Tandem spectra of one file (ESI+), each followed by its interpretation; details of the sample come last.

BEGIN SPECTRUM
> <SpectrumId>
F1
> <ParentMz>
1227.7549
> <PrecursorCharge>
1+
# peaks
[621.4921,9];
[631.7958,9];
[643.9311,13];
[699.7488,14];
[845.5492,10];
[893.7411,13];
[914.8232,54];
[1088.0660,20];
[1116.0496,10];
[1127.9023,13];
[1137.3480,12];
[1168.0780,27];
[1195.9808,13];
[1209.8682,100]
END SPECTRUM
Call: Best ion formula, uncertain: C60H111N2O23+. This ion alone may not settle the call. Some main peaks are unassigned, so the spectrum may be mixed. Eluted at 49.5 min.

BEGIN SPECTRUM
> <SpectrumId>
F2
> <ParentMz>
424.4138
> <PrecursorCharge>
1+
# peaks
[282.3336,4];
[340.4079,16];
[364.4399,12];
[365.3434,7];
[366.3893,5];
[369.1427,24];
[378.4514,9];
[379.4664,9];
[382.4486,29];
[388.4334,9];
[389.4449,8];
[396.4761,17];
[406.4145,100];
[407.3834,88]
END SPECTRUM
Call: Ion formula C27H54NO2+; adduct and structure open. This scan alone may not settle the call. Eluted at 49.6 min.

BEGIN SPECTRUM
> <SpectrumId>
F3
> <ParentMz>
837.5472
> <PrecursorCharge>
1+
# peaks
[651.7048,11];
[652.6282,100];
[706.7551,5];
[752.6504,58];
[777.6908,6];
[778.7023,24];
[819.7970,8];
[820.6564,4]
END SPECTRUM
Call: Best ion formula, uncertain: C46H79NO10P+. What was isolated is the M+1 isotope of that ion. Eluted at 50.6 min.

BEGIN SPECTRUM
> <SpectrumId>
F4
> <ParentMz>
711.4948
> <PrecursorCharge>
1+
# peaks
[146.9813,17] <C2H5NaO4P+>;
[488.4811,4];
[528.4734,100];
[580.6375,4];
[652.4655,38]
END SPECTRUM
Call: Best ion formula, uncertain: C38H73NaO8P+. This ion alone may not settle the call. Estimated probability 0.61. Eluted at 50.6 min.

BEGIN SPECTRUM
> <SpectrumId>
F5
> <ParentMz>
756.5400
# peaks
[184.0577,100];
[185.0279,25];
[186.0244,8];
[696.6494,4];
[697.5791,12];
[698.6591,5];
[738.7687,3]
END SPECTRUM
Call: Tentative formulas, best first: C45H74NO8+ (55% of fragment height). Eluted at 50.8 min.

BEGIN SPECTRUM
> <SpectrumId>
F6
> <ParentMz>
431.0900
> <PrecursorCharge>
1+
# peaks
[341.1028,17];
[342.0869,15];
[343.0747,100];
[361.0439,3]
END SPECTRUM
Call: Tentative formulas, best first: C20H19N2O7S+ (86% of fragment height). Eluted at 51.6 min.

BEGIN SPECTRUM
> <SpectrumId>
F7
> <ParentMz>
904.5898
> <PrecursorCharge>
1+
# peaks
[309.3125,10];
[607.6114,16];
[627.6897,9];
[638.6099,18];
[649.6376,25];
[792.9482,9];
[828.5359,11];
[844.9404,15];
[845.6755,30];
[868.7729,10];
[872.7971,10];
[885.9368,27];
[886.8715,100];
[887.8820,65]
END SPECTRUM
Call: Best ion formula, uncertain: C47H87NO13P+. Some main peaks are unassigned, so the spectrum may be mixed. Eluted at 51.7 min.

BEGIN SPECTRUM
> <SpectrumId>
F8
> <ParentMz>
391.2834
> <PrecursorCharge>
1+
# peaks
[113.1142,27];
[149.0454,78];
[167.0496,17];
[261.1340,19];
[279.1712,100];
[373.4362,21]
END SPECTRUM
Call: Likely siloxane background ion. Estimated probability 0.95. Eluted at 52.0 min.

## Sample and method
Organism or sample type: Homo sapiens
Instrument: LTQ Orbitrap Velos
Treatment: icMERS-CoV infection
Material: primary lung fibroblasts
Time: 24 h
Method: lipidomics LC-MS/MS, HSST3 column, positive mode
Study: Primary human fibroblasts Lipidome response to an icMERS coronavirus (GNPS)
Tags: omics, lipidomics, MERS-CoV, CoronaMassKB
